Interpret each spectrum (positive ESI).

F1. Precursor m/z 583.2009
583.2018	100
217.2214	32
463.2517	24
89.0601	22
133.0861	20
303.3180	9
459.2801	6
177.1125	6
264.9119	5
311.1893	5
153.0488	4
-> Small ions: 133.0861 C6H13O3+, 89.0601 C4H9O2+. Possible markers: 133.0861 (polyethylene glycol unit), 89.0601 (polyethylene glycol unit). No formula scored well. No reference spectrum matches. RT = 3.6 min

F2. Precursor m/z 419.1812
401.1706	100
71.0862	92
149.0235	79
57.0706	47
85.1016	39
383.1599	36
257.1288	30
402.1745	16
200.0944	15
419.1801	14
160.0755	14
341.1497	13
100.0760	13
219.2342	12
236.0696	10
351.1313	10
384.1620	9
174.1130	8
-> The ion is C21H27N2O7+. This scan alone may not settle the call. Confidence 0.91. RT = 3.8 min.
Annotated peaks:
419.1801 C21H27N2O7+ (precursor)
401.1706 C21H25N2O6+ (loss of H2O)
383.1599 C21H23N2O5+ (loss of 2 H2O)
341.1497 C19H21N2O4+ (loss of C2H6O3)
257.1288 C15H17N2O2+
200.0944 C12H12N2O+•
174.1130 C8H16NO3+
160.0755 C10H10NO+
149.0235 C8H5O3+
100.0760 C5H10NO+
85.1016 C6H13+
71.0862 C5H11+
57.0706 C4H9+

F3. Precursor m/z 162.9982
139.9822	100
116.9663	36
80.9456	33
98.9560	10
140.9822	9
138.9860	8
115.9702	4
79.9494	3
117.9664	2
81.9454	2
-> Reads as inorganic or metal-containing ion. Confidence 0.80. RT = 3.9 min

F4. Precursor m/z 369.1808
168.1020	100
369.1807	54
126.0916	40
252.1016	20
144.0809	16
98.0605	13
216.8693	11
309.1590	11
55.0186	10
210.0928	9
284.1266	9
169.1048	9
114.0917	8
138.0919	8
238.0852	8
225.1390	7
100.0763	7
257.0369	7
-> C21H25N2O4+; most likely C21H24N2O4 as [M+H]+. No structure assigned. Confidence 0.86. RT = 3.9 min.
Annotated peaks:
369.1807 C21H25N2O4+ (precursor)
252.1016 C16H14NO2+
225.1390 C15H17N2+
168.1020 C9H14NO2+
144.0809 C10H10N+
138.0919 C8H12NO+
126.0916 C7H12NO+
114.0917 C6H12NO+
100.0763 C5H10NO+
98.0605 C5H8NO+
55.0186 C3H3O+

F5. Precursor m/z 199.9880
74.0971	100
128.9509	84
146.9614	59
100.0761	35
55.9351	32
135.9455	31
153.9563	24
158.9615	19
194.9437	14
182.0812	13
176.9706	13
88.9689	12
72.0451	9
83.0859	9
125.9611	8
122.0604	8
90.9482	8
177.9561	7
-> Reads as inorganic or metal-containing ion. Confidence 0.80. RT = 3.8 min

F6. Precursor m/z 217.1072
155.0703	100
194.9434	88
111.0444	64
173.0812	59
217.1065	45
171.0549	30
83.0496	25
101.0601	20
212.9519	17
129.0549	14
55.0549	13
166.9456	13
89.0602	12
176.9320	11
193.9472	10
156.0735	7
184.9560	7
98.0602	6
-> Tentatively Lactone G (AA-DEG), O=C1CCCCC(=O)OCCOCCO1 (C10H16O5, [M+H]+). This scan alone may not settle the call. Confidence 0.58. RT = 3.8 min.
Annotated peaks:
217.1065 C10H17O5+ (precursor)
173.0812 C8H13O4+ (loss of C2H4O)
155.0703 C8H11O3+ (loss of C2H6O2)
129.0549 C6H9O3+ (loss of C4H8O2)
111.0444 C6H7O2+
101.0601 C5H9O2+
89.0602 C4H9O2+
83.0496 C5H7O+
55.0549 C4H7+
Candidates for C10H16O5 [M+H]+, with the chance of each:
0.58 Lactone G (AA-DEG), O=C1CCCCC(=O)OCCOCCO1
0.42 something else

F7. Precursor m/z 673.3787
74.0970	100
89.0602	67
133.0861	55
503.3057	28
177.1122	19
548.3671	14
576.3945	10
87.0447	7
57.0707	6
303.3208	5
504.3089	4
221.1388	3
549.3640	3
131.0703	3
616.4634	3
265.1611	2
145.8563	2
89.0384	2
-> Small ions: 133.0861 C6H13O3+, 89.0602 C4H9O2+. Possible markers: 133.0861 (polyethylene glycol unit), 89.0602 (polyethylene glycol unit). No formula scored well. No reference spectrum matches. RT = 3.9 min

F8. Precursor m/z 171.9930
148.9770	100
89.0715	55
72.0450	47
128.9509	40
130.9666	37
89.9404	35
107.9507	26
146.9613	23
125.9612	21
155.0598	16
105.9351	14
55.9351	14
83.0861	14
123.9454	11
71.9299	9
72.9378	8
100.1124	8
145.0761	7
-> Reads as inorganic or metal-containing ion. Confidence 0.80. RT = 3.8 min

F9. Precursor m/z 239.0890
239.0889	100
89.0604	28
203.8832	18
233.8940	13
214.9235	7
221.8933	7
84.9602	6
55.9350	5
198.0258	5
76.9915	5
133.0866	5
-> The ion is C10H16NaO5+. Another ion of the same compound would help confirm this. RT = 3.8 min

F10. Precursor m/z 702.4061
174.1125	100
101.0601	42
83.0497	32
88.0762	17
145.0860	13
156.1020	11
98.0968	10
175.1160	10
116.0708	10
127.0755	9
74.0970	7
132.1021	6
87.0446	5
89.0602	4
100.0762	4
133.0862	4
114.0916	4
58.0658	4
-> Likely Turimycin, COC1C(O)CC(=O)OC(C)CC=CC=CC(O)C(C)CC(CC=O)C1OC1OC(C)C(OC2CC(C)(O)C(O)C(C)O2)C(N(C)C)C1O (C35H59NO13, [M+H]+). Class: Organooxygen compounds. Confidence 0.77. RT = 3.8 min.
Annotated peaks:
174.1125 C8H16NO3+
156.1020 C8H14NO2+
145.0860 C7H13O3+
132.1021 C6H14NO2+
127.0755 C7H11O2+
116.0708 C5H10NO2+
101.0601 C5H9O2+
98.0968 C6H12N+
89.0602 C4H9O2+
88.0762 C4H10NO+
87.0446 C4H7O2+
83.0497 C5H7O+
74.0970 C4H12N+
Candidates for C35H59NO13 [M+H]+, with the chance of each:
0.77 Turimycin, COC1C(O)CC(=O)OC(C)CC=CC=CC(O)C(C)CC(CC=O)C1OC1OC(C)C(OC2CC(C)(O)C(O)C(C)O2)C(N(C)C)C1O
0.23 something else

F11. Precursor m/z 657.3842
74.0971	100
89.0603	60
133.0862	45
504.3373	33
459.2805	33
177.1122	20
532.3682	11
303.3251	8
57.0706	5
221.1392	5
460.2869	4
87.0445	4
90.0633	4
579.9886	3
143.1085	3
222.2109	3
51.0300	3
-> Small ions: 133.0862 C6H13O3+, 89.0603 C4H9O2+. Possible markers: 133.0862 (polyethylene glycol unit), 89.0603 (polyethylene glycol unit). No formula scored well. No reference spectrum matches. RT = 3.6 min

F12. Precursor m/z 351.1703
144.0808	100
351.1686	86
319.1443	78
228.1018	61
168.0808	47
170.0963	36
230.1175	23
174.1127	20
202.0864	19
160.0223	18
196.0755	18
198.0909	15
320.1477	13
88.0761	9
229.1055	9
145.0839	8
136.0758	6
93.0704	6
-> Losses from the precursor: CH4O to 319.1443. Ranked ion formulas (unconfirmed): C21H23N2O3+ 0.77. The first would be C21H22N2O3 as [M+H]+. Under C21H23N2O3+: fragment formulas: 319.1443 C20H19N2O2+, 230.1175 C14H16NO2+, 228.1018 C14H14NO2+, 202.0864 C12H12NO2+, 198.0909 C13H12NO+, 196.0755 C13H10NO+, 174.1127 C8H16NO3+, 170.0963 C12H12N+, 168.0808 C12H10N+, 144.0808 C10H10N+, 136.0758 C8H10NO+, 93.0704 C7H9+, 88.0761 C4H10NO+. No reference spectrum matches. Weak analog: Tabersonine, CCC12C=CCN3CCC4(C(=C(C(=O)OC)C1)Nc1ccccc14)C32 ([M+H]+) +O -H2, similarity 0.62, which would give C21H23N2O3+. RT = 3.8 min

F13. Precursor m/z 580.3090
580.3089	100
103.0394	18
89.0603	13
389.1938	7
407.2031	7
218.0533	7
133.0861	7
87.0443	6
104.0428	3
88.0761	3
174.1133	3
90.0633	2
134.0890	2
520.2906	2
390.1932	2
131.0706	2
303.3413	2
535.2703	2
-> Ion formula probably C28H47NNaO10+. This scan alone may not settle the call. Confidence 0.72. RT = 3.8 min.
Annotated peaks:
580.3089 C28H47NNaO10+ (precursor)
389.1938 C20H30NaO6+
174.1133 C8H16NO3+
133.0861 C6H13O3+
131.0706 C6H11O3+
103.0394 C4H7O3+
89.0603 C4H9O2+
88.0761 C4H10NO+
87.0443 C4H7O2+

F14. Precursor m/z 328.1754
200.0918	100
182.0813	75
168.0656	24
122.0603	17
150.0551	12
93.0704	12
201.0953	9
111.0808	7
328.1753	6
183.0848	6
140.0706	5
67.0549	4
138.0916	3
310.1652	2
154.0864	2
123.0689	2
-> Tentatively COC(=O)C1(C(O)C2C=CCCC2)NC(=O)C(CCO)C1(C)O (C16H25NO6, [M+H]+). Class: Carboxylic acids and derivatives. Confidence 0.53. RT = 3.8 min.
Annotated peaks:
328.1753 C16H26NO6+ (precursor)
200.0918 C9H14NO4+
182.0813 C9H12NO3+
168.0656 C8H10NO3+
150.0551 C8H8NO2+
140.0706 C7H10NO2+
122.0603 C7H8NO+
111.0808 C7H11O+
93.0704 C7H9+
67.0549 C5H7+
Candidates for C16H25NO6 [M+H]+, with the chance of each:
0.53 COC(=O)C1(C(O)C2C=CCCC2)NC(=O)C(CCO)C1(C)O
0.47 something else

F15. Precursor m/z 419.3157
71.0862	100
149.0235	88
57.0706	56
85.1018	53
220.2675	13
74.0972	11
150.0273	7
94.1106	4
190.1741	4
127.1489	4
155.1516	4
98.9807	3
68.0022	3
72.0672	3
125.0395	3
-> C26H43O4+; most likely C26H42O4 as [M+H]+. No structure assigned. Class: Benzene and substituted derivatives. Confidence 0.97. RT = 3.7 min.
Annotated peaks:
149.0235 C8H5O3+
85.1018 C6H13+
71.0862 C5H11+
57.0706 C4H9+
Candidates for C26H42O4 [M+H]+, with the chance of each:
0.30 Diisononyl phthalate, CC(C)CCCCCCOC(=O)c1ccccc1C(=O)OCCCCCCC(C)C
0.05 Bis(3,5,5-trimethylhexyl) phthalate, CC(CCOC(=O)c1ccccc1C(=O)OCCC(C)CC(C)(C)C)CC(C)(C)C
0.03 bis(2,4-dimethylheptyl) benzene-1,2-dicarboxylate, CCCC(C)CC(C)COC(=O)c1ccccc1C(=O)OCC(C)CC(C)CCC
0.62 something else

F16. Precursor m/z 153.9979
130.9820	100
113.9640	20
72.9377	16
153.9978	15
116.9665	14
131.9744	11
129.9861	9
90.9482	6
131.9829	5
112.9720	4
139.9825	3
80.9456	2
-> Reads as inorganic or metal-containing ion. Confidence 0.80. RT = 3.8 min

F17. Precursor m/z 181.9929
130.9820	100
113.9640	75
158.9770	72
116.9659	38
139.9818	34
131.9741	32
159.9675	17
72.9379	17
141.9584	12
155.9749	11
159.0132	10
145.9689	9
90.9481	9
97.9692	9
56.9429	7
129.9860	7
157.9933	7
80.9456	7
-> Reads as inorganic or metal-containing ion. Confidence 0.80. RT = 3.7 min

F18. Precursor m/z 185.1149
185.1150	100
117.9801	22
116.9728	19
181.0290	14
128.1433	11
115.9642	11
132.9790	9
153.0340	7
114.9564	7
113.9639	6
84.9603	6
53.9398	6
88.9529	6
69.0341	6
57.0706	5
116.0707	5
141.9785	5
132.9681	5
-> Reads as inorganic or metal-containing ion. This scan alone may not settle the call. Confidence 0.78. RT = 3.8 min

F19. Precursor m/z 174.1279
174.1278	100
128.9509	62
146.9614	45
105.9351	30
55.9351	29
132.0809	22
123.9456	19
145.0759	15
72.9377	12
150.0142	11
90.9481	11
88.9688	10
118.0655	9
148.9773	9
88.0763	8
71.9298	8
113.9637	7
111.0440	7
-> Ion formula probably C12H16N+. Some main peaks are unassigned, so the spectrum may be mixed. RT = 3.8 min

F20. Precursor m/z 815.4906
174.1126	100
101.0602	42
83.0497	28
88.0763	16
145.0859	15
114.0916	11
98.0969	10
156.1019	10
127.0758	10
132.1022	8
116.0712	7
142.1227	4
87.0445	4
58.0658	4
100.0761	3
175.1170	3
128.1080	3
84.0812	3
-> Tentatively COC1C(O)CC(=O)OC(C)CC=CC=CC(OC2CCC(N)C(C)O2)C(C)CC(CC=O)C1OC1OC(C)C(OC2CC(C)(O)C(O)C(C)O2)C(N(C)C)C1O (C41H70N2O14, [M+H]+). Class: Organooxygen compounds. Confidence 0.60. RT = 3.7 min.
Annotated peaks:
174.1126 C8H16NO3+
156.1019 C8H14NO2+
145.0859 C7H13O3+
142.1227 C8H16NO+
132.1022 C6H14NO2+
127.0758 C7H11O2+
116.0712 C5H10NO2+
114.0916 C6H12NO+
101.0602 C5H9O2+
98.0969 C6H12N+
88.0763 C4H10NO+
83.0497 C5H7O+
Candidates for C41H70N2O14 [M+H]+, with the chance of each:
0.60 COC1C(O)CC(=O)OC(C)CC=CC=CC(OC2CCC(N)C(C)O2)C(C)CC(CC=O)C1OC1OC(C)C(OC2CC(C)(O)C(O)C(C)O2)C(N(C)C)C1O
0.40 something else

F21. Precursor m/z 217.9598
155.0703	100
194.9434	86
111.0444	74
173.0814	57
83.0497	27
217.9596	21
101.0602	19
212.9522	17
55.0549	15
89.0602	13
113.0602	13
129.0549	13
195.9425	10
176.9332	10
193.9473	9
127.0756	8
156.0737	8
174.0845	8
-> Reads as inorganic or metal-containing ion. This scan alone may not settle the call. Confidence 0.78. RT = 3.8 min

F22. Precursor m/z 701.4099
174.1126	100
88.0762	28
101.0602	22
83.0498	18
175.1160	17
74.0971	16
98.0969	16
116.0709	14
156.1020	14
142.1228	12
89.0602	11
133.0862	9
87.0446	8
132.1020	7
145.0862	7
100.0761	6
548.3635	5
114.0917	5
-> Small ions: 174.1126 C8H16NO3+, 156.1020 C8H14NO2+, 145.0862 C7H13O3+, 142.1228 C8H16NO+, 133.0862 C6H13O3+, 132.1020 C6H14NO2+, 116.0709 C5H10NO2+, 114.0917 C6H12NO+, 101.0602 C5H9O2+, 100.0761 C5H10NO+, 98.0969 C6H12N+, 89.0602 C4H9O2+, 88.0762 C4H10NO+, 87.0446 C4H7O2+, 83.0498 C5H7O+. No formula scored well. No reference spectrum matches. RT = 3.9 min

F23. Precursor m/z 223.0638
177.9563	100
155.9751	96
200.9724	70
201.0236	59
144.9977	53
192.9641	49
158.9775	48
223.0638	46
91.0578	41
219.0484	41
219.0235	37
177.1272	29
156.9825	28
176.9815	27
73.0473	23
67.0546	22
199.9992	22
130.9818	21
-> Reads as inorganic or metal-containing ion. This scan alone may not settle the call. Confidence 0.78. RT = 3.6 min

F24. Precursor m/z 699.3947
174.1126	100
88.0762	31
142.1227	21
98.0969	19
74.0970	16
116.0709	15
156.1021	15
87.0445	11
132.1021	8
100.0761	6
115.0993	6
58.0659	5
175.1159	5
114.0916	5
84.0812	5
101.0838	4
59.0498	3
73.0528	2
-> Small ions: 174.1126 C8H16NO3+, 156.1021 C8H14NO2+, 142.1227 C8H16NO+, 132.1021 C6H14NO2+, 116.0709 C5H10NO2+, 114.0916 C6H12NO+, 100.0761 C5H10NO+, 98.0969 C6H12N+, 88.0762 C4H10NO+, 87.0445 C4H7O2+, 74.0970 C4H12N+. No formula scored well. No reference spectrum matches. RT = 3.8 min

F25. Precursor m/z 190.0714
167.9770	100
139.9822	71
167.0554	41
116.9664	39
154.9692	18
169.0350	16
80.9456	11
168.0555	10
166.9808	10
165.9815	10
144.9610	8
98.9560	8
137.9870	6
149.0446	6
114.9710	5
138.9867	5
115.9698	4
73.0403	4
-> Reads as siloxane background ion. Confidence 0.95. RT = 3.9 min

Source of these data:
Instrument: Q Exactive HF
Preparation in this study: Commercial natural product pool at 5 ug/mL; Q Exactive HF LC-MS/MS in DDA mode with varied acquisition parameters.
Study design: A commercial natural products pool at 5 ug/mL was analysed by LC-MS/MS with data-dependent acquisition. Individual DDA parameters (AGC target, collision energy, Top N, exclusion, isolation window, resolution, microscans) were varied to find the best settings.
Run details: method: DDA, isolation window setting 3; material: commercial natural products pool; dose: 5 ug/mL
Project: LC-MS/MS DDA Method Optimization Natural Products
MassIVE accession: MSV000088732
